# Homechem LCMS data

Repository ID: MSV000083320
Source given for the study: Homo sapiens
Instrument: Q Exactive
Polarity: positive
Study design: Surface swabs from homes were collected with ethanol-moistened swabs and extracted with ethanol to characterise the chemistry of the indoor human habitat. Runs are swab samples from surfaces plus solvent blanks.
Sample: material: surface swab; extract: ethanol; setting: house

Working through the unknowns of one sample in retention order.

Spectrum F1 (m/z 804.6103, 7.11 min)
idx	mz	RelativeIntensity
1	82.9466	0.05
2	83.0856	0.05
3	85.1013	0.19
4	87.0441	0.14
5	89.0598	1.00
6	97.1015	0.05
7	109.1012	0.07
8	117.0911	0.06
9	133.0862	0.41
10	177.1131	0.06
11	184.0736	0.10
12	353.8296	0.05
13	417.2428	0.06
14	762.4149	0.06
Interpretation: Low-mass fragments fit 133.0862 C6H13O3+, 117.0911 C6H13O2+, 109.1012 C8H13+, 97.1015 C7H13+, 89.0598 C4H9O2+, 87.0441 C4H7O2+, 85.1013 C6H13+, 83.0856 C6H11+. Possible markers: 133.0862 (polyethylene glycol unit), 89.0598 (polyethylene glycol unit).

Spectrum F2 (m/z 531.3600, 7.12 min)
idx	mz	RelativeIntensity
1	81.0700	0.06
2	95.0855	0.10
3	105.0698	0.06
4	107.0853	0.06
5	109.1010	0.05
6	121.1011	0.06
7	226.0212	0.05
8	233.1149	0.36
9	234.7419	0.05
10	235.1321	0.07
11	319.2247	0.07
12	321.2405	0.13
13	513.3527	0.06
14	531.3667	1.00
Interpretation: Low-mass fragments fit 109.1010 C8H13+, 107.0853 C8H11+, 105.0698 C8H9+, 95.0855 C7H11+, 81.0700 C6H9+.

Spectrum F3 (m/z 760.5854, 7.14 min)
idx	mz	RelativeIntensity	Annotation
1	83.0857	0.06	C6H11+
2	85.1014	0.17	C6H13+
3	86.8793	0.05
4	87.0442	0.07	C4H7O2+
5	89.0598	1.00
6	97.1013	0.13	C7H13+
7	107.0860	0.06	C8H11+
8	117.0912	0.09	C6H13O2+
9	133.0861	0.54
10	148.1873	0.06
11	177.1116	0.12
12	214.7477	0.06
13	248.9827	0.07
14	285.2781	0.08	C18H37O2+
Interpretation: Likely formula C42H79O8P ([M+NH4]+, ion C42H83NO8P+). A better scan would help confirm this. (p = 0.75).
Candidates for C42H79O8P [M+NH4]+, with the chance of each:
- CCCCCCCCC=CCCCCCCCC(=O)OCC(COP(=O)(O)OCCC)OC(=O)CCCCCCCC=CCCCCCCCC, p=0.11
- CCCCCCCCCC=CCCCCCCCC(=O)OCC(COP(=O)(O)OC)OC(=O)CCCCCCCC=CCCCCCCCCC, p=0.06
- something else, p=0.83

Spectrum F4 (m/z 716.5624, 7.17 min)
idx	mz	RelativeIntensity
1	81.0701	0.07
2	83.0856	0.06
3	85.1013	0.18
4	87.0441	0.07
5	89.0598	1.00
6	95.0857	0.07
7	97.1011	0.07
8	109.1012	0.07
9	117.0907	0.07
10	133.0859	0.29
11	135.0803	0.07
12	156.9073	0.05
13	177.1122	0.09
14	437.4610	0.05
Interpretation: Low-mass fragments fit 133.0859 C6H13O3+, 117.0907 C6H13O2+, 109.1012 C8H13+, 97.1011 C7H13+, 95.0857 C7H11+, 89.0598 C4H9O2+, 87.0441 C4H7O2+, 85.1013 C6H13+, 83.0856 C6H11+, 81.0701 C6H9+. Possible markers: 133.0859 (polyethylene glycol unit), 89.0598 (polyethylene glycol unit).

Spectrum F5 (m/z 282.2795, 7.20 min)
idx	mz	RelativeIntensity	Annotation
1	81.0703	0.25	C6H9+
2	83.0857	0.46	C6H11+
3	95.0856	0.31	C7H11+
4	97.1012	0.52	C7H13+
5	107.0854	0.18	C8H11+
6	109.1013	0.19	C8H13+
7	111.1169	0.25	C8H15+
8	114.0913	0.18	C6H12NO+
9	121.1013	0.24
10	135.1170	0.30	C10H15+
11	149.1327	0.23	C11H17+
12	247.2421	0.29	C18H31+ (loss of H2O + NH3)
13	265.2530	0.26	C18H33O+ (loss of NH3)
14	282.2791	1.00	precursor
Interpretation: Tentatively the lipid FA 18:1 amide (C18H35NO, [M+H]+). (p = 0.52)

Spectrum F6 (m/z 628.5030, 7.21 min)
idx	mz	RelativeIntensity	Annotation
1	83.0856	0.05	C6H11+
2	85.1014	0.18	C6H13+
3	87.0443	0.07	C4H7O2+
4	89.0598	1.00	C4H9O2+
5	97.1011	0.04
6	117.0909	0.05	C6H13O2+
7	133.0860	0.42	C6H13O3+
8	177.1122	0.09	C8H17O4+
9	285.2791	0.03
10	611.4739	0.04	C32H67O10+ (loss of NH3)
Interpretation: Tentatively CCCCCCCCCCCCCCOCCOCCOCCOCCOCCOCCOCCOCCOCCO or a related isomer (C32H66O10, [M+NH4]+). Likely class: Organooxygen compounds. (p = 0.52)

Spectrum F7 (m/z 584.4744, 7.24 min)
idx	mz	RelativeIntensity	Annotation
1	83.0856	0.04	C6H11+
2	85.1013	0.18	C6H13+
3	87.0444	0.05	C4H7O2+
4	89.0598	1.00	C4H9O2+
5	97.1012	0.03
6	117.0908	0.03
7	133.0860	0.41	C6H13O3+
8	177.1121	0.10	C8H17O4+
9	285.2788	0.03
10	371.2285	0.04
11	567.4460	0.07	C30H63O9+ (loss of NH3)
Interpretation: Tentatively CCCCCCCCCCCCCCOCCOCCOCCOCCOCCOCCOCCOCCO or a related isomer (C30H62O9, [M+NH4]+). Likely class: Organooxygen compounds. (p = 0.65).
Candidates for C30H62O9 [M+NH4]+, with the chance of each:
- CCCCCCCCCCCCCCOCCOCCOCCOCCOCCOCCOCCOCCO, p=0.65
- something else, p=0.35

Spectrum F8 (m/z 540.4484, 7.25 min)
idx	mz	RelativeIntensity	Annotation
1	83.0858	0.05	C6H11+
2	85.1013	0.18	C6H13+
3	87.0441	0.04
4	89.0598	1.00
5	97.1013	0.04
6	117.0911	0.04
7	133.0859	0.37
8	177.1122	0.10
9	285.2783	0.05	C18H37O2+
10	327.2009	0.06	C14H31O8+
11	523.4207	0.11	C28H59O8+ (loss of NH3)
Interpretation: Tentatively CCCCCCCCCCCCCCOCCOCCOCCOCCOCCOCCOCCO or a related isomer (C28H58O8, [M+NH4]+). Likely class: Organooxygen compounds. (p = 0.52).
Candidates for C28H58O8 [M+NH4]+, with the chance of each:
- CCCCCCCCCCCCCCOCCOCCOCCOCCOCCOCCOCCO, p=0.52
- something else, p=0.48

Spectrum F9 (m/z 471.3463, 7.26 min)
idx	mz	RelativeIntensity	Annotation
1	81.0700	0.07	C6H9+
2	95.0856	0.12	C7H11+
3	107.0857	0.05	C8H11+
4	109.1014	0.07	C8H13+
5	119.0858	0.05	C9H11+
6	121.1012	0.06
7	133.1015	0.08	C10H13+
8	135.1164	0.04	C10H15+
9	145.1013	0.06	C11H13+
10	147.1170	0.08	C11H15+
11	161.1325	0.11	C12H17+
12	191.1797	0.06	C14H23+
13	453.3405	0.05
14	471.3455	1.00	precursor
Interpretation: [M+H]+ of C30H46O4, probably enoxolone, CC1(C(=O)O)CCC2(C)CCC3(C)C(=CC(=O)C4C5(C)CCC(O)C(C)(C)C5CCC43C)C2C1. (p = 0.71).
Candidates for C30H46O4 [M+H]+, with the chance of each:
- enoxolone, CC1(C(=O)O)CCC2(C)CCC3(C)C(=CC(=O)C4C5(C)CCC(O)C(C)(C)C5CCC43C)C2C1, p=0.71
- Obtusilin, CC1CCC2(C(=O)O)CCC3(C)C(=CC(=O)C4C5(C)CCC(O)C(C)(C)C5CCC43C)C2C1C, p=0.06
- COC(=O)C1CCC2(C)CCC3(C)C(=CC(=O)C4C5(C)CCC(O)C(C)(C)C5CCC43C)C2C1, p=0.05
- something else, p=0.18

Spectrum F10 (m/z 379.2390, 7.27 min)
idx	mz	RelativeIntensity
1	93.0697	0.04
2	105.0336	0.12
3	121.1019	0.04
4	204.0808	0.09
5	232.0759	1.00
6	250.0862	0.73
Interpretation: Best structure, with high confidence: Octocrylene, CCCCC(CC)COC(=O)C(C#N)=C(c1ccccc1)c1ccccc1 (C24H27NO2, [M+NH4]+). Much of the strong signal is not assigned to this ion.

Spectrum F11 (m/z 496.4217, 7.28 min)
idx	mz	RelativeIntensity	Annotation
1	83.0857	0.03
2	85.1013	0.16	C6H13+
3	87.0441	0.04
4	89.0598	1.00
5	97.1014	0.04
6	133.0859	0.42
7	177.1121	0.10
8	283.1755	0.11	C12H27O7+
9	285.2791	0.05
10	479.3943	0.17	C26H55O7+ (loss of NH3)
Interpretation: Tentatively 3,6,9,12,15,18-Hexaoxadotriacontan-1-ol, CCCCCCCCCCCCCCOCCOCCOCCOCCOCCOCCO or a related isomer (C26H54O7, [M+NH4]+). Likely class: Organooxygen compounds. (p = 0.59).
Candidates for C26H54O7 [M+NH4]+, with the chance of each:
- 3,6,9,12,15,18-Hexaoxadotriacontan-1-ol, CCCCCCCCCCCCCCOCCOCCOCCOCCOCCOCCO, p=0.59
- something else, p=0.41

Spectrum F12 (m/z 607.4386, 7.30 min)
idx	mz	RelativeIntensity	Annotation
1	81.0700	0.10	C6H9+
2	95.0855	0.24	C7H11+
3	105.0702	0.13	C8H9+
4	107.0853	0.14	C8H11+
5	109.1011	0.17	C8H13+
6	119.0858	0.10	C9H11+
7	121.1009	0.15
8	133.1016	0.12	C10H13+
9	147.1167	0.10	C11H15+
10	281.1887	0.11
11	307.1883	0.14
12	435.3257	0.11	C30H43O2+
13	589.4245	0.22	C39H57O4+ (loss of H2O)
14	607.4381	1.00	precursor
Interpretation: Ion formula probably C39H59O5+. A better scan would help confirm this. (p = 0.85)

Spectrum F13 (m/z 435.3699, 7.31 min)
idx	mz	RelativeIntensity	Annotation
1	75.9896	0.04
2	81.0700	0.09	C6H9+
3	83.0855	0.06	C6H11+
4	85.1013	0.13	C6H13+
5	89.0597	1.00
6	91.9699	0.05
7	93.0698	0.05	C7H9+
8	95.0853	0.06	C7H11+
9	109.1010	0.07	C8H13+
10	133.0857	0.24
Interpretation: Tentatively CCCCCCCCCCCCCCOCCOCCOCCOCCOCCO or a related isomer (C24H50O6, [M+H]+). Likely class: Organooxygen compounds. (p = 0.54).
Candidates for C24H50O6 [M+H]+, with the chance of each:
- CCCCCCCCCCCCCCOCCOCCOCCOCCOCCO, p=0.54
- something else, p=0.46

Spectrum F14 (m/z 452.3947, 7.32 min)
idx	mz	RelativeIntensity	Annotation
1	83.0857	0.03
2	85.1013	0.18	C6H13+
3	89.0598	1.00
4	97.1014	0.03
5	133.0860	0.44
6	151.0969	0.04
7	177.1120	0.08
8	195.1226	0.04
9	239.1492	0.14	C10H23O6+
10	435.3674	0.17	C24H51O6+ (loss of NH3)
Interpretation: Tentatively CCCCCCCCCCCCCCOCCOCCOCCOCCOCCO or a related isomer (C24H50O6, [M+NH4]+). (p = 0.54).
Candidates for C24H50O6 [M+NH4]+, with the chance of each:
- CCCCCCCCCCCCCCOCCOCCOCCOCCOCCO, p=0.54
- something else, p=0.46

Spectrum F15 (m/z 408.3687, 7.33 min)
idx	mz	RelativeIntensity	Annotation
1	85.1013	0.15	C6H13+
2	89.0598	1.00
3	107.0705	0.05	C4H11O3+
4	133.0860	0.38
5	151.0971	0.08	C6H15O4+
6	177.1126	0.06
7	195.1228	0.31	C8H19O5+
8	285.2788	0.03
9	391.3422	0.35	C22H47O5+ (loss of NH3)
Interpretation: Tentatively 2-[2-[2-(2-tetradecoxyethoxy)ethoxy]ethoxy]ethanol, CCCCCCCCCCCCCCOCCOCCOCCOCCO or a related isomer (C22H46O5, [M+NH4]+). (p = 0.69).
Candidates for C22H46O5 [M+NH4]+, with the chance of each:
- 2-[2-[2-(2-tetradecoxyethoxy)ethoxy]ethoxy]ethanol, CCCCCCCCCCCCCCOCCOCCOCCOCCO, p=0.69
- something else, p=0.31

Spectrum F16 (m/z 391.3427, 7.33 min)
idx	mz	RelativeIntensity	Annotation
1	81.0699	0.03
2	83.0858	0.04
3	85.1013	0.18	C6H13+
4	89.0598	1.00
5	97.1012	0.04
6	107.0703	0.05	C4H11O3+
7	109.0652	0.03
8	133.0860	0.28
9	149.0232	0.09
10	151.0968	0.04	C6H15O4+
11	177.1122	0.03
12	195.1227	0.14	C8H19O5+
13	391.3402	0.05	precursor
Interpretation: Tentatively 2-[2-[2-(2-tetradecoxyethoxy)ethoxy]ethoxy]ethanol, CCCCCCCCCCCCCCOCCOCCOCCOCCO or a related isomer (C22H46O5, [M+H]+). Likely class: Organooxygen compounds. (p = 0.69).
Candidates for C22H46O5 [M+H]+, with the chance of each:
- 2-[2-[2-(2-tetradecoxyethoxy)ethoxy]ethoxy]ethanol, CCCCCCCCCCCCCCOCCOCCOCCOCCO, p=0.69
- something else, p=0.31

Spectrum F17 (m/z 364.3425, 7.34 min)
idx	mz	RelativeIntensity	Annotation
1	85.1012	0.20	C6H13+
2	89.0598	1.00
3	107.0704	0.05	C4H11O3+
4	133.0862	0.24
5	151.0967	0.44	C6H15O4+
6	249.9496	0.05
7	347.3161	0.16	C20H43O4+ (loss of NH3)
Interpretation: Tentatively 2-[2-(2-tetradecoxyethoxy)ethoxy]ethanol, CCCCCCCCCCCCCCOCCOCCOCCO or a related isomer (C20H42O4, [M+NH4]+). (p = 0.61).
Candidates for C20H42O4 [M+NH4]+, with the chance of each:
- 2-[2-(2-tetradecoxyethoxy)ethoxy]ethanol, CCCCCCCCCCCCCCOCCOCCOCCO, p=0.61
- something else, p=0.39

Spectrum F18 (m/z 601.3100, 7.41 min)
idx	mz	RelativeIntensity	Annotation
1	177.0293	0.05	C4H11NaO4P+
2	179.0684	0.23	C8H12NaO3+
3	213.0290	0.09	C7H11NaO4P+
4	259.0346	0.25	C8H13NaO6P+
5	315.0972	0.38	C12H21NaO6P+
6	317.1722	0.04
7	397.1752	0.07	C18H31NaO6P+
8	443.1794	0.12	C19H33NaO8P+
9	471.1753	0.06	C20H33NaO9P+
10	493.1859	0.05
11	499.2450	0.19
12	501.2590	0.05	C23H43NaO8P+
13	527.2402	0.16	C24H41NaO9P+ (loss of C4H10O)
14	601.3107	1.00	precursor
Interpretation: Likely formula C28H51O10P ([M+Na]+, ion C28H51NaO10P+). A better scan would help confirm this. (p = 0.76)

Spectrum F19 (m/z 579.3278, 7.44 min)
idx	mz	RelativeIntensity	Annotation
1	145.0049	0.12	C5H6O3P+
2	152.9949	0.26	C3H6O5P+
3	162.9792	0.21	C4H4O5P+
4	180.9898	0.89	C4H6O6P+
5	188.9940	0.08	C6H6O5P+
6	191.0104	0.09	C6H8O5P+
7	207.0056	0.09	C6H8O6P+
8	216.9896	0.16	C7H6O6P+
9	219.0058	0.26	C7H8O6P+
10	235.0004	0.81	C7H8O7P+
11	237.0529	0.08	C8H14O6P+
12	244.9850	0.24	C8H6O7P+
13	262.9954	1.00	C8H8O8P+
14	319.0581	0.12
Interpretation: Ion formula probably C28H52O10P+. (p = 0.67)

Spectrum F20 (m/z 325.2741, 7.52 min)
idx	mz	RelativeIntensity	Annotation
1	79.0544	0.30	C6H7+
2	81.0701	0.96	C6H9+
3	83.0857	0.44	C6H11+
4	93.0699	0.60	C7H9+
5	95.0855	0.77	C7H11+
6	107.0856	0.51	C8H11+
7	109.1012	0.52	C8H13+
8	121.1012	0.69
9	135.1169	0.61	C10H15+
10	141.1273	0.35	C9H17O+
11	153.1274	0.93	C10H17O+
12	183.1380	0.58	C11H19O2+
13	261.2215	0.28	C18H29O+ (loss of C2H8O2)
14	279.2320	1.00	C18H31O2+ (loss of C2H6O)
Interpretation: Likely formula C20H36O3 ([M+H]+, ion C20H37O3+). (p = 0.99)

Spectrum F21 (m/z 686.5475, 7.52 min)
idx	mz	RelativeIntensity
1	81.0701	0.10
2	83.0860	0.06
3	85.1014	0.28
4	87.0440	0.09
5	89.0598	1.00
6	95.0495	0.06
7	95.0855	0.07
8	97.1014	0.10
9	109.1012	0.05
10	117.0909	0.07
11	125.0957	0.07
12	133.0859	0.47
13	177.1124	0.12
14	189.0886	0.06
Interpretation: Low-mass fragments fit 133.0859 C6H13O3+, 117.0909 C6H13O2+, 109.1012 C8H13+, 97.1014 C7H13+, 95.0855 C7H11+, 95.0495 C6H7O+, 89.0598 C4H9O2+, 87.0440 C4H7O2+, 85.1014 C6H13+, 83.0860 C6H11+, 81.0701 C6H9+. Possible markers: 133.0859 (polyethylene glycol unit), 89.0598 (polyethylene glycol unit).

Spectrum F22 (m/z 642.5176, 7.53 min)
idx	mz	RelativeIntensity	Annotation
1	85.1013	0.19	C6H13+
2	87.0441	0.09	C4H7O2+
3	89.0597	1.00	C4H9O2+
4	97.1012	0.03
5	117.0911	0.07	C6H13O2+
6	133.0858	0.49	C6H13O3+
7	177.1120	0.13	C8H17O4+
8	221.2517	0.03
9	599.5223	0.03
10	625.4892	0.09	C33H69O10+ (loss of NH3)
11	642.5143	0.05	precursor
Interpretation: Likely formula C33H68O10 ([M+NH4]+, ion C33H72NO10+). A better scan would help confirm this. (p = 0.76).
Candidates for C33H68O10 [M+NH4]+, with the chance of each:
- CCCCCCCCCCCCCCCOCCOCCOCCOCCOCCOCCOCCOCCOCCO, p=0.37
- something else, p=0.63

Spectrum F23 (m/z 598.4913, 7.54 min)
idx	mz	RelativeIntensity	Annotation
1	83.0855	0.05	C6H11+
2	85.1013	0.18	C6H13+
3	87.0443	0.04
4	89.0598	1.00
5	97.1012	0.04	C7H13+
6	117.0911	0.04	C6H13O2+
7	133.0859	0.42
8	177.1123	0.14
9	283.1754	0.03
10	299.2951	0.06	C19H39O2+
11	371.2271	0.04	C16H35O9+
12	581.4645	0.11	C31H65O9+ (loss of NH3)
13	598.4973	0.04
Interpretation: Tentatively CCCCCCCCCCCCCCCOCCOCCOCCOCCOCCOCCOCCOCCO or a related isomer (C31H64O9, [M+NH4]+). Likely class: Organooxygen compounds. (p = 0.68).
Candidates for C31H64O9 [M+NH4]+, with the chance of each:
- CCCCCCCCCCCCCCCOCCOCCOCCOCCOCCOCCOCCOCCO, p=0.68
- something else, p=0.32

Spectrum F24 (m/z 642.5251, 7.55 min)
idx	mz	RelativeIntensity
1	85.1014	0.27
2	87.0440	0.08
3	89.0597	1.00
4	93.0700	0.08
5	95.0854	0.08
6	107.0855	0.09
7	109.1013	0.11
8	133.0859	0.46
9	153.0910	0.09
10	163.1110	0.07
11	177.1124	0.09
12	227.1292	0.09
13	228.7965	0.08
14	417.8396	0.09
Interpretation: Low-mass fragments fit 133.0859 C6H13O3+, 109.1013 C8H13+, 107.0855 C8H11+, 95.0854 C7H11+, 93.0700 C7H9+, 89.0597 C4H9O2+, 87.0440 C4H7O2+, 85.1014 C6H13+. Possible markers: 133.0859 (polyethylene glycol unit), 89.0597 (polyethylene glycol unit).

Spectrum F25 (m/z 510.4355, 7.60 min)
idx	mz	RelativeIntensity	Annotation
1	83.0855	0.04
2	85.1012	0.15	C6H13+
3	89.0597	1.00
4	97.1008	0.04	C7H13+
5	133.0858	0.40
6	177.1122	0.11
7	195.1226	0.03
8	283.1746	0.16	C12H27O7+
9	299.2942	0.06
10	343.3214	0.03
11	493.4103	0.20	C27H57O7+ (loss of NH3)
Interpretation: Tentatively CCCCCCCCCCCCCCCOCCOCCOCCOCCOCCOCCO or a related isomer (C27H56O7, [M+NH4]+). Likely class: Organooxygen compounds. (p = 0.50).
Candidates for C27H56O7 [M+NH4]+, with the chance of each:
- CCCCCCCCCCCCCCCOCCOCCOCCOCCOCCOCCO, p=0.50
- something else, p=0.50

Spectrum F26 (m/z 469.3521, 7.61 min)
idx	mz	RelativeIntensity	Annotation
1	81.0700	0.14	C6H9+
2	83.0856	1.00	C6H11+
3	85.1013	0.12	C6H13+
4	93.0699	0.06	C7H9+
5	95.0856	0.24	C7H11+
6	97.1012	0.05	C7H13+
7	109.1009	0.13	C8H13+
8	111.0804	0.36	C7H11O+
9	129.0908	0.08	C7H13O2+
10	139.0752	0.06	C8H11O2+
11	157.0855	0.15	C8H13O3+
12	175.0966	0.47	C8H15O4+
13	213.1115	0.10	C11H17O4+
14	469.3529	0.65	precursor
Interpretation: Ion formula probably C27H49O6+. (p = 0.88)

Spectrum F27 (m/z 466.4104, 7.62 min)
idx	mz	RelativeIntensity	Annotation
1	85.1013	0.19	C6H13+
2	89.0597	1.00
3	97.1013	0.04
4	133.0858	0.39
5	151.0965	0.04
6	177.1121	0.07
7	239.1488	0.12	C10H23O6+
8	449.3841	0.17	C25H53O6+ (loss of NH3)
Interpretation: Tentatively CCCCCCCCCCCCCCCOCCOCCOCCOCCOCCO or a related isomer (C25H52O6, [M+NH4]+). Likely class: Organooxygen compounds. (p = 0.54).
Candidates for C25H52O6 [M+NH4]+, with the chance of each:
- CCCCCCCCCCCCCCCOCCOCCOCCOCCOCCO, p=0.54
- something else, p=0.46

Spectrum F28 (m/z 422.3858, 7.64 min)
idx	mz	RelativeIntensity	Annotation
1	85.1013	0.16	C6H13+
2	89.0597	1.00
3	99.1169	0.03
4	107.0704	0.04
5	133.0858	0.36
6	151.0965	0.06	C6H15O4+
7	177.1123	0.04
8	195.1228	0.32	C8H19O5+
9	405.3574	0.25	C23H49O5+ (loss of NH3)
Interpretation: Tentatively 2-[2-[2-(2-pentadecoxyethoxy)ethoxy]ethoxy]ethanol, CCCCCCCCCCCCCCCOCCOCCOCCOCCO or a related isomer (C23H48O5, [M+NH4]+). Likely class: Organooxygen compounds. (p = 0.69).
Candidates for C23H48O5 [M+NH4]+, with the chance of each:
- 2-[2-[2-(2-pentadecoxyethoxy)ethoxy]ethoxy]ethanol, CCCCCCCCCCCCCCCOCCOCCOCCOCCO, p=0.69
- something else, p=0.31

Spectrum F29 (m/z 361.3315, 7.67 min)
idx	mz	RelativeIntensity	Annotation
1	85.1012	0.22	C6H13+
2	89.0598	1.00
3	121.1012	0.06
4	133.0861	0.16
5	151.0963	0.25	C6H15O4+
6	229.1206	0.08
7	286.2555	0.07
Interpretation: Likely 2-[2-(2-pentadecoxyethoxy)ethoxy]ethanol, CCCCCCCCCCCCCCCOCCOCCOCCO or a close isomer (C21H44O4, [M+H]+). Likely class: Organooxygen compounds. (p = 0.74).
Candidates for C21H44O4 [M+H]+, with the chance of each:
- 2-[2-(2-pentadecoxyethoxy)ethoxy]ethanol, CCCCCCCCCCCCCCCOCCOCCOCCO, p=0.74
- something else, p=0.26
